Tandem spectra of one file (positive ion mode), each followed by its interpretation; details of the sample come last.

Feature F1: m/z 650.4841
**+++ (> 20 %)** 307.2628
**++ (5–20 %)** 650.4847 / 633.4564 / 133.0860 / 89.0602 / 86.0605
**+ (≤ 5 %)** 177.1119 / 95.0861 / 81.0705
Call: Small ions: 133.0860 C6H13O3+, 89.0602 C4H9O2+, 86.0605 C4H8NO+. No confident formula. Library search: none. Retention 8.0 min.

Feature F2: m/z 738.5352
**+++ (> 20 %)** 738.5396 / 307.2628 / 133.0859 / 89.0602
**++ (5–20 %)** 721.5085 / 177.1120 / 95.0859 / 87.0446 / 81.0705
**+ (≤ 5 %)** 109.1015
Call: Small ions: 133.0859 C6H13O3+, 95.0859 C7H11+, 89.0602 C4H9O2+, 87.0446 C4H7O2+, 81.0705 C6H9+. Possible markers: 133.0859 (polyethylene glycol unit), 89.0602 (polyethylene glycol unit). No confident formula. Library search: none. Retention 8.0 min.

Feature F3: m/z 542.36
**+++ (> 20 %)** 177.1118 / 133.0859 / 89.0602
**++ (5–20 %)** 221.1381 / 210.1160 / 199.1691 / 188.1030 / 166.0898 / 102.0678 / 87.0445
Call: Small ions: 133.0859 C6H13O3+, 89.0602 C4H9O2+, 87.0445 C4H7O2+. Possible markers: 133.0859 (polyethylene glycol unit), 89.0602 (polyethylene glycol unit). No confident formula. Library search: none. Retention 8.0 min.

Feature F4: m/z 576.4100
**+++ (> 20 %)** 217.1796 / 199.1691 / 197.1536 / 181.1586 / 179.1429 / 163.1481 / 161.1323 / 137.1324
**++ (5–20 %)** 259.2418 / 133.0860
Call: Small ions: 163.1481 C12H19+, 161.1323 C12H17+, 137.1324 C10H17+, 133.0860 C6H13O3+. No confident formula. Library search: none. Retention 8.0 min.

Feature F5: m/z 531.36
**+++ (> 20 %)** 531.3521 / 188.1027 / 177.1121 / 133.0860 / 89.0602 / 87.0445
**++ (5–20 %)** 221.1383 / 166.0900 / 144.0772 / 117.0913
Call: Small ions: 144.0772 C5H10N3O2+, 133.0860 C6H13O3+, 117.0913 C6H13O2+, 89.0602 C4H9O2+, 87.0445 C4H7O2+. Possible markers: 133.0860 (polyethylene glycol unit), 89.0602 (polyethylene glycol unit). No confident formula. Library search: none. Retention 8.0 min.

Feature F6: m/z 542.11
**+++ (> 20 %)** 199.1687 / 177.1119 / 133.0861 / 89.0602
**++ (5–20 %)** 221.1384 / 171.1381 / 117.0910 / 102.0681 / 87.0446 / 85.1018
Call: Small ions: 171.1381 C10H19O2+, 133.0861 C6H13O3+, 117.0910 C6H13O2+, 89.0602 C4H9O2+, 87.0446 C4H7O2+. Possible markers: 133.0861 (polyethylene glycol unit), 89.0602 (polyethylene glycol unit). No confident formula. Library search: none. Retention 8.0 min.

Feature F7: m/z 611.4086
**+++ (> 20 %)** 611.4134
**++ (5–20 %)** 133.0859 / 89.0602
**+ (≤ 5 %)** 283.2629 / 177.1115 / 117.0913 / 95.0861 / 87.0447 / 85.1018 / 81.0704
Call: Small ions: 133.0859 C6H13O3+, 117.0913 C6H13O2+, 95.0861 C7H11+, 89.0602 C4H9O2+, 87.0447 C4H7O2+, 85.1018 C6H13+, 81.0704 C6H9+. Possible markers: 133.0859 (polyethylene glycol unit), 89.0602 (polyethylene glycol unit). No confident formula. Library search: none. Retention 8.0 min.

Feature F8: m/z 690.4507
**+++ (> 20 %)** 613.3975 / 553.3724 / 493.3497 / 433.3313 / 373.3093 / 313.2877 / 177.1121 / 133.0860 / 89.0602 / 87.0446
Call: Small ions: 133.0860 C6H13O3+, 89.0602 C4H9O2+, 87.0446 C4H7O2+. Possible markers: 133.0860 (polyethylene glycol unit), 89.0602 (polyethylene glycol unit). No confident formula. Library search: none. Retention 8.0 min.

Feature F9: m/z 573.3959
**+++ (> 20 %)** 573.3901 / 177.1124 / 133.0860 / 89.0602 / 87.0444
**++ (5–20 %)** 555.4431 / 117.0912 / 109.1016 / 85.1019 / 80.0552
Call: Small ions: 133.0860 C6H13O3+, 117.0912 C6H13O2+, 109.1016 C8H13+, 89.0602 C4H9O2+, 87.0444 C4H7O2+. Possible markers: 133.0860 (polyethylene glycol unit), 89.0602 (polyethylene glycol unit). No confident formula. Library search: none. Retention 8.0 min.

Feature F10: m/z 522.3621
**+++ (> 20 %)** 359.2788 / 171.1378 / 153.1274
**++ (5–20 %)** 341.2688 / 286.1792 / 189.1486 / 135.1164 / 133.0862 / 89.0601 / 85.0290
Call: Small ions: 171.1378 C10H19O2+, 153.1274 C10H17O+, 135.1164 C10H15+, 133.0862 C6H13O3+, 89.0601 C4H9O2+, 85.0290 C4H5O2+. No confident formula. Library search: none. Retention 8.0 min.

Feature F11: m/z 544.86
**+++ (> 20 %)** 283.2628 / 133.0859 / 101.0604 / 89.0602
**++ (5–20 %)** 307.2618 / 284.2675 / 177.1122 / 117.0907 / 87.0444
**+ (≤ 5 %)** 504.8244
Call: Small ions: 133.0859 C6H13O3+, 117.0907 C6H13O2+, 89.0602 C4H9O2+, 87.0444 C4H7O2+. Possible markers: 133.0859 (polyethylene glycol unit), 89.0602 (polyethylene glycol unit). No confident formula. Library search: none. Retention 8.1 min.

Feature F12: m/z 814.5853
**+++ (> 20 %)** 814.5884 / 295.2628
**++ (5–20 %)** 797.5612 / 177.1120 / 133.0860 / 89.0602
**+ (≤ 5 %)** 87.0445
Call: Small ions: 133.0860 C6H13O3+, 89.0602 C4H9O2+. Possible markers: 133.0860 (polyethylene glycol unit), 89.0602 (polyethylene glycol unit). No confident formula. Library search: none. Retention 8.1 min.

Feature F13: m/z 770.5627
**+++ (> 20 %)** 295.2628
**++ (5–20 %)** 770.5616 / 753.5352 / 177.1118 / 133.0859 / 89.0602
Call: Small ions: 133.0859 C6H13O3+, 89.0602 C4H9O2+. Possible markers: 89.0602 (polyethylene glycol unit). No confident formula. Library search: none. Retention 8.1 min.

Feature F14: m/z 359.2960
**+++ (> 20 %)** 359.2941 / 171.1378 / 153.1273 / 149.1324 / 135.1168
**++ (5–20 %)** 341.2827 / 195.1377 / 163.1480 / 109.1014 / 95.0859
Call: Small ions: 171.1378 C10H19O2+, 163.1480 C12H19+, 153.1273 C10H17O+, 149.1324 C11H17+, 135.1168 C10H15+, 109.1014 C8H13+, 95.0859 C7H11+. No confident formula. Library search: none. Retention 8.1 min.

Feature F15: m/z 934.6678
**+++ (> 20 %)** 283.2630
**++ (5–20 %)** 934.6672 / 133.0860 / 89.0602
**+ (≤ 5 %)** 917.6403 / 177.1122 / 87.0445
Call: Small ions: 133.0860 C6H13O3+, 89.0602 C4H9O2+. Possible markers: 89.0602 (polyethylene glycol unit). No confident formula. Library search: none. Retention 8.1 min.

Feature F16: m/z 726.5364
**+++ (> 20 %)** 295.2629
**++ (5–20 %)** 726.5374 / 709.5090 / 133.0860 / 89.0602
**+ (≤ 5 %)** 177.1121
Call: Small ions: 133.0860 C6H13O3+, 89.0602 C4H9O2+. Possible markers: 89.0602 (polyethylene glycol unit). No confident formula. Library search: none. Retention 8.1 min.

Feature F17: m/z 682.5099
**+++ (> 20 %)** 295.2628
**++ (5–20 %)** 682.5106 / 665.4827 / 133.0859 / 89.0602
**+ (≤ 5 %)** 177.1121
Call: Small ions: 133.0859 C6H13O3+, 89.0602 C4H9O2+. No confident formula. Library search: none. Retention 8.2 min.

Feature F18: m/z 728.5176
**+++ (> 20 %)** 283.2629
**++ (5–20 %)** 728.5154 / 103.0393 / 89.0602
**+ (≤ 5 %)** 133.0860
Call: Small ions: 103.0393 C4H7O3+, 89.0602 C4H9O2+. No confident formula. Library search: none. Retention 8.2 min.

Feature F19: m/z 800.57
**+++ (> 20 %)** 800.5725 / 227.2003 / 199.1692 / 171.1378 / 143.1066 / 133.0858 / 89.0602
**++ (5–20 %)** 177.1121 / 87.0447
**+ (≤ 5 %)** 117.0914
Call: Small ions: 171.1378 C10H19O2+, 143.1066 C8H15O2+, 133.0858 C6H13O3+, 89.0602 C4H9O2+. Possible markers: 133.0858 (polyethylene glycol unit), 89.0602 (polyethylene glycol unit). No confident formula. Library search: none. Retention 8.2 min.

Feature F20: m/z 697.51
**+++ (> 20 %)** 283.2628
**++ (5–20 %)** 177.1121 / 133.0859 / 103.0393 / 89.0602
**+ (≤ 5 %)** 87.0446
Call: Small ions: 133.0859 C6H13O3+, 103.0393 C4H7O3+, 89.0602 C4H9O2+. Possible markers: 133.0859 (polyethylene glycol unit), 89.0602 (polyethylene glycol unit). No confident formula. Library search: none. Retention 8.3 min.

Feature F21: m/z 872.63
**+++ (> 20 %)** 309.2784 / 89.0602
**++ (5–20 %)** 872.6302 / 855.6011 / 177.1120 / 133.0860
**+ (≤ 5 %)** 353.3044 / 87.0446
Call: Small ions: 133.0860 C6H13O3+, 89.0602 C4H9O2+. Possible markers: 133.0860 (polyethylene glycol unit), 89.0602 (polyethylene glycol unit). No confident formula. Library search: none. Retention 8.3 min.

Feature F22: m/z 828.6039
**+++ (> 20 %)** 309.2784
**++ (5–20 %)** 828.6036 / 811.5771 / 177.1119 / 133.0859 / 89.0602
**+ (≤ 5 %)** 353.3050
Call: Small ions: 133.0859 C6H13O3+, 89.0602 C4H9O2+. Possible markers: 133.0859 (polyethylene glycol unit), 89.0602 (polyethylene glycol unit). No confident formula. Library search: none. Retention 8.3 min.

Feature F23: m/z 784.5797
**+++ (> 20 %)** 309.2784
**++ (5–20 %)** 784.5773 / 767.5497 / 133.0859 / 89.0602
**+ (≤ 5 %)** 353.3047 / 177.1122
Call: Small ions: 133.0859 C6H13O3+, 89.0602 C4H9O2+. Possible markers: 89.0602 (polyethylene glycol unit). No confident formula. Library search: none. Retention 8.3 min.

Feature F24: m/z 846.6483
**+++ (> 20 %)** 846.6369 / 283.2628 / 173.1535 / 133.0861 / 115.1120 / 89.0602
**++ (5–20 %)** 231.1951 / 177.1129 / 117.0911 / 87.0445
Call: Small ions: 173.1535 C10H21O2+, 133.0861 C6H13O3+, 117.0911 C6H13O2+, 115.1120 C7H15O+, 89.0602 C4H9O2+, 87.0445 C4H7O2+. Possible markers: 133.0861 (polyethylene glycol unit), 89.0602 (polyethylene glycol unit). No confident formula. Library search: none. Retention 8.3 min.

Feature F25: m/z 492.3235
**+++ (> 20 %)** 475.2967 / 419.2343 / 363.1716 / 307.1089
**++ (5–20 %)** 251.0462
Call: No confident formula. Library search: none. Retention 8.3 min.

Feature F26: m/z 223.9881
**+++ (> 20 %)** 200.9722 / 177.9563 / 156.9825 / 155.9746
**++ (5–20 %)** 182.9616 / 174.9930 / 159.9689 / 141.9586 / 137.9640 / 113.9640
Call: Likely inorganic or metal-containing ion. Confidence 0.80. Retention 8.3 min.

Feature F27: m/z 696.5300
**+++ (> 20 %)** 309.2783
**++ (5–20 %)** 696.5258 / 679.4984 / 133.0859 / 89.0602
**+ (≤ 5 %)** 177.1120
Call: Small ions: 133.0859 C6H13O3+, 89.0602 C4H9O2+. No confident formula. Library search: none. Retention 8.3 min.

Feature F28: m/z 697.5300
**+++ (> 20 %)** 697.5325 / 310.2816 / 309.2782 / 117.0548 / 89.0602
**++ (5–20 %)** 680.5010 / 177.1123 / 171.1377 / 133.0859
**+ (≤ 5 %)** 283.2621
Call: Small ions: 171.1377 C10H19O2+, 133.0859 C6H13O3+, 117.0548 C5H9O3+, 89.0602 C4H9O2+. Possible markers: 133.0859 (polyethylene glycol unit), 89.0602 (polyethylene glycol unit). No confident formula. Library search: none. Retention 8.4 min.

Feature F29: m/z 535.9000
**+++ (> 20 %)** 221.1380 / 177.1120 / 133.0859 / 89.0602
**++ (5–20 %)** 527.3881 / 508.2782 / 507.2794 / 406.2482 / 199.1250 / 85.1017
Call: Small ions: 133.0859 C6H13O3+, 89.0602 C4H9O2+, 85.1017 C6H13+. Possible markers: 133.0859 (polyethylene glycol unit), 89.0602 (polyethylene glycol unit). No confident formula. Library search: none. Retention 8.4 min.

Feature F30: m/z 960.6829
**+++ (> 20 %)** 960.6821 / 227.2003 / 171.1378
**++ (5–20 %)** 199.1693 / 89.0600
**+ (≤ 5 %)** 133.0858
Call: Small ions: 171.1378 C10H19O2+, 89.0600 C4H9O2+. No confident formula. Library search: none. Retention 8.5 min.

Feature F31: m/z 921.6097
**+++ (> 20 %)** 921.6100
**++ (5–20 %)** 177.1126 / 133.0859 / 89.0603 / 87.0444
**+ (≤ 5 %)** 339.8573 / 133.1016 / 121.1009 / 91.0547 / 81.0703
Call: Small ions: 133.1016 C10H13+, 133.0859 C6H13O3+, 121.1009 C9H13+, 91.0547 C7H7+, 89.0603 C4H9O2+, 87.0444 C4H7O2+, 81.0703 C6H9+. Possible markers: 133.0859 (polyethylene glycol unit), 89.0603 (polyethylene glycol unit). No confident formula. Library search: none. Retention 8.6 min.

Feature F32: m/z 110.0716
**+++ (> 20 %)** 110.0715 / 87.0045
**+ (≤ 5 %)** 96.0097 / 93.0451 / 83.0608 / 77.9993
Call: Small ions: 93.0451 C5H5N2+, 83.0608 C4H7N2+. No confident formula. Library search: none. Retention 8.6 min.

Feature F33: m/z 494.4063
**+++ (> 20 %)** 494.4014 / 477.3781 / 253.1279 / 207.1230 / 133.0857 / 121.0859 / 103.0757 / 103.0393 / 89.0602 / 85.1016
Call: Small ions: 133.0857 C6H13O3+, 121.0859 C5H13O3+, 103.0757 C5H11O2+, 103.0393 C4H7O3+, 89.0602 C4H9O2+, 85.1016 C6H13+. Possible markers: 133.0857 (polyethylene glycol unit), 89.0602 (polyethylene glycol unit). No confident formula. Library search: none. Retention 8.6 min.

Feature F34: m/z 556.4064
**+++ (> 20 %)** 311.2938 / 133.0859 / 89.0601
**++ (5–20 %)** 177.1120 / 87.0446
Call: Small ions: 133.0859 C6H13O3+, 89.0601 C4H9O2+, 87.0446 C4H7O2+. Possible markers: 133.0859 (polyethylene glycol unit), 89.0601 (polyethylene glycol unit). No confident formula. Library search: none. Retention 8.6 min.

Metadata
Sample origin: Homo sapiens
Instrument: Q Exactive
Material: feces
Method: Q Exactive
Data set: AMG SeedGrant
